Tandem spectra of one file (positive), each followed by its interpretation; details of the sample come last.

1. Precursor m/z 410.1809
375.1812 100.0 / 375.1433 95.7 <C20H23O7+> / 393.1542 94.0 <C20H25O8+> / 291.1591 78.0 <C17H23O4+> / 259.1333 72.6 <C16H19O3+> / 347.1488 65.9 <C19H23O6+> / 329.1751 61.1 / 357.1702 60.7 / 393.1927 54.2 / 329.1382 52.8 <C19H21O5+> / 231.1383 43.7 <C15H19O2+> / 315.1593 43.2 <C19H23O4+> / 357.1324 38.4 / 315.1228 38.2 <C18H19O5+> / 301.1438 35.5 <C18H21O4+> / 311.1646 35.0 / 347.1865 33.0 / 213.1277 32.5 <C15H17O+>
Best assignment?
Likely formula C20H24O8 ([M+NH4]+, ion C20H28NO8+). (p = 0.99). RT = 6.3 min

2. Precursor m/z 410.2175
375.1431 100.0 / 375.1812 99.5 <C21H27O6+> / 393.1540 92.0 / 357.1700 60.8 <C21H25O5+> / 329.1753 60.3 <C20H25O4+> / 393.1924 57.8 <C21H29O7+> / 329.1382 55.8 <C19H21O5+> / 347.1489 55.5 <C19H23O6+> / 315.1226 37.5 <C18H19O5+> / 315.1594 36.7 <C19H23O4+> / 301.1436 35.5 <C18H21O4+> / 357.1324 35.4 / 347.1859 33.1 <C20H27O5+> / 297.1485 32.5 <C19H21O3+> / 287.1280 30.2 / 269.1536 29.8 <C18H21O2+> / 361.1276 28.7 / 259.1331 28.2 <C16H19O3+>
Annotation?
Likely formula C21H28O7 ([M+NH4]+, ion C21H32NO7+). (p = 0.98). RT = 6.3 min

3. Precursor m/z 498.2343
463.2003 100.0 / 445.1844 89.4 / 99.0441 65.0 <C5H7O2+> / 373.1344 61.0 / 385.1653 59.1 <C22H25O6+> / 417.1946 56.4 / 431.1732 55.1 / 481.2131 55.1 / 403.1805 47.6 / 339.1591 47.2 <C21H23O4+> / 399.1790 43.9 / 413.1559 41.1 / 109.0649 41.0 <C7H9O+> / 95.0491 39.9 <C6H7O+> / 357.1698 38.0 <C21H25O5+> / 107.0857 37.9 <C8H11+> / 367.1541 35.9 <C22H23O5+> / 320.1860 35.0 <C18H26NO4+>
Annotation?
The ion is C24H36NO10+. (p = 1.00). RT = 6.3 min

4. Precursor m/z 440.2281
408.2308 100.0 / 405.1920 41.7 <C22H29O7+> / 405.1526 29.8 / 387.1810 28.0 <C22H27O6+> / 359.1862 22.6 <C21H27O5+> / 423.1637 21.3 / 377.1590 19.4 <C20H25O7+> / 341.1755 18.8 <C21H25O4+> / 423.2039 18.4 / 359.1484 18.0 <C20H23O6+> / 345.1703 17.7 <C20H25O5+> / 345.1329 15.6 <C19H21O6+> / 327.1597 15.2 <C20H23O4+> / 391.1325 15.0 / 377.1973 14.6 <C21H29O6+> / 299.1279 14.0 / 331.1541 13.5 <C19H23O5+> / 313.1434 13.4 <C19H21O4+>
What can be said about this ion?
Likely formula C22H30O8 ([M+NH4]+, ion C22H34NO8+). (p = 0.95). RT = 6.4 min

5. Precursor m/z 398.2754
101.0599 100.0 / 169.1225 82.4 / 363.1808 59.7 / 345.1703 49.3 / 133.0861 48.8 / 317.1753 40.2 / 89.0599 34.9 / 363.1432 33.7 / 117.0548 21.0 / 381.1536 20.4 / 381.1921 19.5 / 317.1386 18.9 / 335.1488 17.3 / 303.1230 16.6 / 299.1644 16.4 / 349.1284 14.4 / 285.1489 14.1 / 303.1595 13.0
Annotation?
Likely formula C18H36O8 ([M+NH4]+, ion C18H40NO8+). Some main peaks are unassigned, so the spectrum may be mixed. RT = 6.4 min

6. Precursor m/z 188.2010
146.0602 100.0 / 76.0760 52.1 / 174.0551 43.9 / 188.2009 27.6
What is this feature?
Likely formula C11H25NO ([M+H]+, ion C11H26NO+). Some main peaks are unassigned, so the spectrum may be mixed. RT = 6.4 min

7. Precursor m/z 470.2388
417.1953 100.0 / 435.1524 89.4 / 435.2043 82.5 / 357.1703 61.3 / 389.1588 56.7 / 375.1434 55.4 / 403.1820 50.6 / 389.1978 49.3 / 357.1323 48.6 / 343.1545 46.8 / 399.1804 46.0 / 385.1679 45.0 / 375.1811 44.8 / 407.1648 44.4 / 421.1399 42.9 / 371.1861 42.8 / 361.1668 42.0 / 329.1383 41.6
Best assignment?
Likely formula C23H32O9 ([M+NH4]+, ion C23H36NO9+). RT = 6.5 min

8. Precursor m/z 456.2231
421.1892 100.0 / 403.1729 76.1 / 375.1804 66.7 <C21H27O6+> / 343.1544 54.7 <C20H23O5+> / 389.1609 52.0 <C21H25O7+> / 361.1645 51.7 <C20H25O6+> / 439.2052 45.2 / 407.1774 40.6 / 357.1700 40.3 <C21H25O5+> / 371.1486 37.9 <C21H23O6+> / 297.1484 36.2 <C19H21O3+> / 393.1965 35.7 / 329.1383 34.4 <C19H21O5+> / 325.1435 34.1 <C20H21O4+> / 301.1436 32.7 / 379.1786 32.1 / 385.1613 30.5 / 315.1595 30.2 <C19H23O4+>
Identity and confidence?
The ion is C22H34NO9+. (p = 1.00). RT = 6.5 min

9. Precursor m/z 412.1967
377.1607 100.0 <C20H25O7+> / 395.1719 64.4 / 169.1224 58.4 <C10H17O2+> / 349.1664 54.5 / 317.1397 53.0 <C18H21O5+> / 331.1551 50.0 <C19H23O5+> / 359.1498 46.6 <C20H23O6+> / 363.1456 43.8 / 299.1292 41.7 / 345.1346 41.4 <C19H21O6+> / 377.1988 38.6 / 359.1875 35.2 / 271.1340 31.6 <C17H19O3+> / 313.1447 27.9 <C19H21O4+> / 103.0391 27.1 <C4H7O3+> / 303.1602 26.4 <C18H23O4+> / 285.1497 26.2 <C18H21O3+> / 257.1183 25.0
What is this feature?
Likely formula C20H26O8 ([M+NH4]+, ion C20H30NO8+). A better scan would help confirm this. (p = 0.93). RT = 6.6 min

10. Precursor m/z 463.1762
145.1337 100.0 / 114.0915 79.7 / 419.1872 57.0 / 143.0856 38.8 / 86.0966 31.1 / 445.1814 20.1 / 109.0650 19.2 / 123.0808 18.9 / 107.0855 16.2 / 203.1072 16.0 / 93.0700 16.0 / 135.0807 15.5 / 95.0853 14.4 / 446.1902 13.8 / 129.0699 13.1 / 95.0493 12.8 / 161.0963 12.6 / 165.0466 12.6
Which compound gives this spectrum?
Mass differences fit CO2 to 419.1872. Small ions: 145.1337 C7H17N2O+, 143.0856 C11H11+, 135.0807 C9H11O+, 129.0699 C10H9+, 123.0808 C8H11O+, 114.0915 C6H12NO+, 109.0650 C7H9O+, 107.0855 C8H11+, 95.0853 C7H11+, 95.0493 C6H7O+, 93.0700 C7H9+, 86.0966 C5H12N+. Often a marker: 86.0966 (leucine or isoleucine immonium); isomers are possible. RT = 6.6 min

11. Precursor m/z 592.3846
592.3852 100.0 <C33H54NO8+ (precursor)> / 140.1071 82.7 <C8H14NO+> / 574.3741 10.3 <C33H52NO7+> / 122.0968 6.4 <C8H12N+> / 532.3616 3.6
What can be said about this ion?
Tentative composition C33H54NO8+. A better scan would help confirm this. (p = 0.87). RT = 6.6 min

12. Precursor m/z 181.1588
149.0794 100.0 / 107.0857 62.9 <C8H11+> / 121.1013 60.5 <C9H13+> / 163.1483 49.0 <C12H19+> / 93.0700 44.4 <C7H9+> / 181.1588 41.3 <C12H21O+ (precursor)> / 121.0649 30.1 / 135.0806 28.7 / 83.0858 26.6 <C6H11+> / 81.0701 24.2 <C6H9+> / 95.0857 23.9 <C7H11+> / 123.0805 23.7 <C8H11O+> / 163.1118 20.8 / 149.0961 18.3 / 79.0545 17.9 <C6H7+> / 135.1169 17.1 <C10H15+> / 139.0757 16.5 / 125.0599 16.2
Which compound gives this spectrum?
The ion is C12H21O+. (p = 1.00). RT = 6.6 min

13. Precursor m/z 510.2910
267.1597 100.0 <C15H23O4+> / 175.1120 42.4 <C12H15O+> / 157.1013 33.4 <C12H13+> / 91.0544 27.6 <C7H7+> / 475.1915 25.8 / 147.1171 25.5 <C11H15+> / 133.1013 23.7 / 177.1273 18.0 <C12H17O+> / 457.1730 16.7 / 95.0492 16.3 <C6H7O+> / 81.0701 15.0 <C6H9+> / 119.0857 14.7 <C9H11+> / 159.1172 14.5 <C12H15+> / 121.1013 14.2 <C9H13+> / 105.0700 14.1 <C8H9+> / 123.0807 12.6 <C8H11O+> / 83.0494 12.6 <C5H7O+> / 93.0701 12.6 <C7H9+>
What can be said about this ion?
Tentative composition C23H44NO11+. (p = 0.75). RT = 6.7 min

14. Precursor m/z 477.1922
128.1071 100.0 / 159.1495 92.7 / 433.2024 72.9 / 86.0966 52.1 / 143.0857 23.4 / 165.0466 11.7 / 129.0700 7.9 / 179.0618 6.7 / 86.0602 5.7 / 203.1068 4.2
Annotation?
Mass differences fit CO2 to 433.2024. Small ions: 159.1495 C8H19N2O+, 143.0857 C11H11+, 129.0700 C10H9+, 128.1071 C7H14NO+, 86.0966 C5H12N+, 86.0602 C4H8NO+. Often a marker: 86.0966 (leucine or isoleucine immonium); isomers are possible. RT = 6.8 min

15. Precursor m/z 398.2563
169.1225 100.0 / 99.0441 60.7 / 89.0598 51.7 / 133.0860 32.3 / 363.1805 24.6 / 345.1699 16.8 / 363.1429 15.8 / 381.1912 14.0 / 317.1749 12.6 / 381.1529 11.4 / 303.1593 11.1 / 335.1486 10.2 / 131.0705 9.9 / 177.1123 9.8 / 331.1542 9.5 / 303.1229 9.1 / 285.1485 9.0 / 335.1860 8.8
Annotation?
Small ions: 169.1225 C10H17O2+, 131.0705 C6H11O3+, 99.0441 C5H7O2+, 89.0598 C4H9O2+. Often a marker: 89.0598 (polyethylene glycol unit); isomers are possible. RT = 6.8 min

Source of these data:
Source given for the study: Ocean Environmental Samples
MS platform: Q Exactive
Study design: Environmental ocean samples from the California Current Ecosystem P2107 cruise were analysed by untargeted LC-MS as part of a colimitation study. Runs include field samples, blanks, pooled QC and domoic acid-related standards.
Method: Q Exactive
Data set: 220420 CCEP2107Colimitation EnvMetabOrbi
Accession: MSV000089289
